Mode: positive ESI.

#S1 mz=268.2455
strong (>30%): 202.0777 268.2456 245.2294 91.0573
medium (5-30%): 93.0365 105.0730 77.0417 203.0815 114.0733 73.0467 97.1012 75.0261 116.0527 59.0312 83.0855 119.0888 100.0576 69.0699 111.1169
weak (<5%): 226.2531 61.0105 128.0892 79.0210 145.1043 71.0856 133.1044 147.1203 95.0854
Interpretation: No confident formula. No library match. Retention time: 10.8 min.

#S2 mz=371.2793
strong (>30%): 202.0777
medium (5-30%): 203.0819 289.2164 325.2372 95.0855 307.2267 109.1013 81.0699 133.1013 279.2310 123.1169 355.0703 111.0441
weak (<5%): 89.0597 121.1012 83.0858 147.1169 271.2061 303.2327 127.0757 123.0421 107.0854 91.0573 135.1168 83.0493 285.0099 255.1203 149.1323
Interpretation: Ion formula probably C21H39O5+. Retention time: 10.8 min.

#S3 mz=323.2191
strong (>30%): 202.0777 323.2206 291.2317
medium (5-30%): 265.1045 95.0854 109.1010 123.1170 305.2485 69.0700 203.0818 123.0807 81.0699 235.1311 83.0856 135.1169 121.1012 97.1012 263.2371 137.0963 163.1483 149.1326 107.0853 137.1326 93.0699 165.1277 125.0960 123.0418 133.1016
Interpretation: Ion formula probably C17H32NaO4+. This spectrum alone may not be enough to confirm it. Retention time: 10.8 min.

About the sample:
Listed for the study as a whole: Synechococcus, environmental samples
MS platform: Orbitrap Exploris 480
Preparation in this study: Seawater DOM extracted by PPL SPE, mixed with Synechococcus methanol extract, redissolved in 50% methanol. Hypersil Gold C18 column, water/acetonitrile with 0.1% formic acid gradient, Orbitrap Exploris 480, HESI positive mode, MS2 DDA.
Method: Pos mode, MS2, Orbitrap Exploris 480, C18
Material: marine DOM extract only
Dataset: DOM Interlab Ring Trial LCMS - Lab 26
Keywords: LCMS, DOM, Algal, Interlab
